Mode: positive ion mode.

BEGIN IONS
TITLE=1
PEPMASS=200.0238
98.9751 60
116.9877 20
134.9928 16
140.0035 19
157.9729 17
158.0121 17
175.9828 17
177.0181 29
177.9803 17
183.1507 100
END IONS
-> Likely calcium adduct ion: CaC6H10NO4+. A better scan would help confirm this. Retention 5.0 min.

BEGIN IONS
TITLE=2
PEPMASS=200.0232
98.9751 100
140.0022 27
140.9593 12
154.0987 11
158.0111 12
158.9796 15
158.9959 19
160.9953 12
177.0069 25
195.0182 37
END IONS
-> Likely calcium adduct ion: CaC6H10NO4+. A better scan would help confirm this. Retention 3.6 min.

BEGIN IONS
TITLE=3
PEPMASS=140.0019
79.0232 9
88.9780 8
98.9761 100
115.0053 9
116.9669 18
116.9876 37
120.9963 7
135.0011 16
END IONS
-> Reads as inorganic or metal-containing ion. Retention 3.7 min.

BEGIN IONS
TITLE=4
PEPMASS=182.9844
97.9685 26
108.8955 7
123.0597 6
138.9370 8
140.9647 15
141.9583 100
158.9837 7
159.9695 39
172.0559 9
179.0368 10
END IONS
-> Likely iron adduct ion: FeC5H7N2O2+. Retention 2.8 min.

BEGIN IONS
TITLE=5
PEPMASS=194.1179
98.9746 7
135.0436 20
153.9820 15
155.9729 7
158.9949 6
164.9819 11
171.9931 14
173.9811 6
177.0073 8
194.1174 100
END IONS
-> Best ion formula, uncertain: C11H16NO2+. Retention 3.2 min.

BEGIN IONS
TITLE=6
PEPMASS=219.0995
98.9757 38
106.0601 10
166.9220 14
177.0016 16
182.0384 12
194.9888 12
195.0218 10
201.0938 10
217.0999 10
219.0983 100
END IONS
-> Best ion formula, uncertain: C11H16NaO3+. Another ion of the same compound would help confirm this. Retention 4.4 min.

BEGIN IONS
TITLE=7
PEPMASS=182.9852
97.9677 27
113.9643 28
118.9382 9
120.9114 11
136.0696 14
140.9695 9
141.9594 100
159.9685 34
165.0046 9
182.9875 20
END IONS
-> Reads as inorganic or metal-containing ion. Retention 3.4 min.

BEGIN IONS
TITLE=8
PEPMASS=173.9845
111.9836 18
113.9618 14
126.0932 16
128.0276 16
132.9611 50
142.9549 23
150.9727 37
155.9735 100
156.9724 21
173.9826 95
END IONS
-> Reads as inorganic or metal-containing ion. Retention 3.0 min.

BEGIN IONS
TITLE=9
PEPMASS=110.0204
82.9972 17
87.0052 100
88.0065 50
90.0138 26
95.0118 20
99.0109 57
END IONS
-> Likely magnesium adduct ion: MgC2H4N3O+. A better scan would help confirm this. Retention 4.1 min.

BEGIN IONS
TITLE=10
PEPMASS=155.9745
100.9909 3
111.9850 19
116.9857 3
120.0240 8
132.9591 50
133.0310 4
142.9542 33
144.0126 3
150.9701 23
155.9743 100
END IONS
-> Reads as inorganic or metal-containing ion. Retention 2.9 min.

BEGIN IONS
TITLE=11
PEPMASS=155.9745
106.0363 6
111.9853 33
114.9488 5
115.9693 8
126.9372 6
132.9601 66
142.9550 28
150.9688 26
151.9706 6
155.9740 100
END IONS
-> Reads as inorganic or metal-containing ion. Retention 3.4 min.

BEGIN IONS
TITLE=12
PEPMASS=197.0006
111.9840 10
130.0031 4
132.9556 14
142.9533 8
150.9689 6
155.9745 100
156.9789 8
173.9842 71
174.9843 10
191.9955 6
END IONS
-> Reads as inorganic or metal-containing ion. Retention 3.4 min.

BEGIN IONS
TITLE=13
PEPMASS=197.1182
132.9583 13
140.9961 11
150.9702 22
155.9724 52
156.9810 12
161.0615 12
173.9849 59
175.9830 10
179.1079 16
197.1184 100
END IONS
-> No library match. Formula: undetermined. Mass differences fit H2O to 179.1079. Retention 4.5 min.

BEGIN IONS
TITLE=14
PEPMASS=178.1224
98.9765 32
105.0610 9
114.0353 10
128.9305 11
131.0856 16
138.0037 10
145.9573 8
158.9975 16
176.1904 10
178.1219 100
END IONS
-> Best ion formula, uncertain: C11H16NO+. A better scan would help confirm this. Retention 4.4 min.

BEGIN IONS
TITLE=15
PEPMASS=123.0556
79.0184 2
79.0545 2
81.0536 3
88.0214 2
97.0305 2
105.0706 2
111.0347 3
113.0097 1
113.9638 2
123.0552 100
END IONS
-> Best ion formula, uncertain: C6H7N2O+. The call may need more than this one scan. Retention 5.0 min.

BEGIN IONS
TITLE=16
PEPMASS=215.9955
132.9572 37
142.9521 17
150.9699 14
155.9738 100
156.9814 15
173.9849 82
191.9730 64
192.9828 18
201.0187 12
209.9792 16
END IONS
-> Reads as inorganic or metal-containing ion. Retention 3.1 min.

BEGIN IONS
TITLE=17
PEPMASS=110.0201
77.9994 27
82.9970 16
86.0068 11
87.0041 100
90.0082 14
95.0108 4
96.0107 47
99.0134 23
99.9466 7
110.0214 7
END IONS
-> Likely magnesium adduct ion: MgC2H4N3O+. A better scan would help confirm this. Retention 4.6 min.

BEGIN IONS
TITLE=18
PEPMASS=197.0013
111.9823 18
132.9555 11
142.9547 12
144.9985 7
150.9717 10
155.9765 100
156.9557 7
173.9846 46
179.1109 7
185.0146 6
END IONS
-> Reads as inorganic or metal-containing ion. Retention 4.0 min.

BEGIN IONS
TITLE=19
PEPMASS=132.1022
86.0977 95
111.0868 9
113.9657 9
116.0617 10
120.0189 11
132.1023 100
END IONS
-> Composition C6H14NO2+; not identified further. A better scan would help confirm this. Retention 4.4 min.

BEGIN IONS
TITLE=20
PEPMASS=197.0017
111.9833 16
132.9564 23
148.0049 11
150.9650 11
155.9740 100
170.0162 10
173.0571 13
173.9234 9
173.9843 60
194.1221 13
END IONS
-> Best ion formula, uncertain: C7H5N2O3S+. Some main peaks are unassigned, so the spectrum may be mixed. Retention 4.7 min.

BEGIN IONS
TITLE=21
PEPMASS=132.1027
86.0963 52 C5H12N+ (loss of CH2O2)
104.0089 8
110.0268 6
115.0759 12 C6H11O2+ (loss of NH3)
121.9654 4
122.0247 9
123.0050 5
129.0256 8
132.1022 100 precursor
END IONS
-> [M+H]+ of C6H13NO2; a weak lead is Leucine, CC(C)CC(N)C(=O)O or something close to it. Class: Carboxylic acids and derivatives. A better scan would help confirm this. Retention 5.0 min.
Ranked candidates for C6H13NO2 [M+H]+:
- 0.53 Leucine, CC(C)CC(N)C(=O)O
- 0.05 Isoleucine, CCC(C)C(N)C(=O)O
- 0.42 something else

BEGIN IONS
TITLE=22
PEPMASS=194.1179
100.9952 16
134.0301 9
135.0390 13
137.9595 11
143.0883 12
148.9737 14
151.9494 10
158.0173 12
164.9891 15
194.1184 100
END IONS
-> Best ion formula, uncertain: C11H16NO2+. A better scan would help confirm this. Retention 4.0 min.

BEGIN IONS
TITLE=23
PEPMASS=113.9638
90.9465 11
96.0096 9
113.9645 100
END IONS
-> Likely iron adduct ion: FeC2H4NO+. A better scan would help confirm this. Retention 3.1 min.

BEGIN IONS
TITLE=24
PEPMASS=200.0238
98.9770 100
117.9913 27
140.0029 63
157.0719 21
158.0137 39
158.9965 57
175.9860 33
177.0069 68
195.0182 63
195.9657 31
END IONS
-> Likely calcium adduct ion: CaC6H10NO4+. Retention 4.4 min.

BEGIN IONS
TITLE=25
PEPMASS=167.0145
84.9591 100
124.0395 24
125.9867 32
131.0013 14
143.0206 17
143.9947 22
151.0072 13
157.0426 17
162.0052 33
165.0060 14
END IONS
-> Likely manganese adduct ion: MnC6H10NO+. Retention 4.7 min.

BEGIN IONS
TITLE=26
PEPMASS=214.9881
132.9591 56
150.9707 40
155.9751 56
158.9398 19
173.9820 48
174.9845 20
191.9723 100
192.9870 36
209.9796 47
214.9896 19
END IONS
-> Reads as inorganic or metal-containing ion. A better scan would help confirm this. Retention 3.3 min.

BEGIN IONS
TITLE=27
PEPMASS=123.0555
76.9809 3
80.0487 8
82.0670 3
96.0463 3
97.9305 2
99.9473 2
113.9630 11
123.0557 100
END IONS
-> Best ion formula, uncertain: C6H7N2O+. A better scan would help confirm this. Retention 3.6 min.

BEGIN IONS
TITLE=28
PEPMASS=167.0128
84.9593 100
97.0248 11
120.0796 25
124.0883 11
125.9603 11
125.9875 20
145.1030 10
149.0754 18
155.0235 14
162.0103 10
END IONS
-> Likely calcium adduct ion: CaC5H7N2O2+. A better scan would help confirm this. Retention 3.2 min.

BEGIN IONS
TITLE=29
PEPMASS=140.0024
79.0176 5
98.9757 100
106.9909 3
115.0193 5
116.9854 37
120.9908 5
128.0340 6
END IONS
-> Reads as inorganic or metal-containing ion. Retention 3.2 min.

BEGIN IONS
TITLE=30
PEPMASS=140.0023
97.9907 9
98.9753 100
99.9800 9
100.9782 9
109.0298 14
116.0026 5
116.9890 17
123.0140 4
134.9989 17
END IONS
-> Reads as inorganic or metal-containing ion. Retention 4.9 min.

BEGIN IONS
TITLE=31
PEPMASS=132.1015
84.0153 7
86.0968 100 C5H12N+ (loss of CH2O2)
88.0195 14
90.9051 7
113.9663 17
118.9810 10
119.0184 13
132.1022 42 precursor
END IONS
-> Ion C6H14NO2+, likely [M+H]+ of C6H13NO2; structure open. A better scan would help confirm this. Retention 3.4 min.
Ranked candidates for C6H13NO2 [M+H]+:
- 0.45 Leucine, CC(C)CC(N)C(=O)O
- 0.04 2-(propylamino)propanoic acid, CCCNC(C)C(=O)O
- 0.03 2-(propan-2-ylamino)propanoic acid, CC(C)NC(C)C(=O)O
- 0.48 something else

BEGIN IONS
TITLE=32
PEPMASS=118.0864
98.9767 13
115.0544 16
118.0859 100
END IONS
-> Best ion formula, uncertain: C5H12NO2+. A better scan would help confirm this. Retention 4.4 min.

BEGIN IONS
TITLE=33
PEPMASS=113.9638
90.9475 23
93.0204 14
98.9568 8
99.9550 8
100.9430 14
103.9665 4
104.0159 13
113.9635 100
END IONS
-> Likely iron adduct ion: FeC2H4NO+. A better scan would help confirm this. Retention 3.7 min.

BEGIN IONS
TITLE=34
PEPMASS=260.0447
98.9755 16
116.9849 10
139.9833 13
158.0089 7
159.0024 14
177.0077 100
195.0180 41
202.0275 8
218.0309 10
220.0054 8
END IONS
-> Likely calcium adduct ion: CaC8H14NO6+. A better scan would help confirm this. Retention 2.9 min.

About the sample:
Acquired on: maXis
This injection: run type: blank
Data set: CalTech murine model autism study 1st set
